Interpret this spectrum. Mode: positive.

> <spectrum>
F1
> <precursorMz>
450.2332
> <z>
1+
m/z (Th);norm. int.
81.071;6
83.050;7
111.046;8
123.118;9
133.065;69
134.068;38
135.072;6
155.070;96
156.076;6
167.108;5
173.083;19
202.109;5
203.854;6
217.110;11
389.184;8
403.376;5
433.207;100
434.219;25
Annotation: Mass differences fit NH3 to 433.207. [M+NH4]+ of C20H32O10; best candidate, uncertain: 1,4,7,14,17,20-hexaoxacyclohexacosane-8,13,21,26-tetrone, O=C1CCCCC(=O)OCCOCCOC(=O)CCCCC(=O)OCCOCCO1. A better scan would help confirm this. Confidence 0.62. It comes off at 4.2 min.
Candidates for C20H32O10 [M+NH4]+, with the chance of each: 62% 1,4,7,14,17,20-hexaoxacyclohexacosane-8,13,21,26-tetrone, O=C1CCCCC(=O)OCCOCCOC(=O)CCCCC(=O)OCCOCCO1 | 38% something else

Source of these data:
Instrument: Q-Exactive
Method: Q-Exactive LC-MS/MS
Run type: blank
Data set: 3D-Maize I
Repository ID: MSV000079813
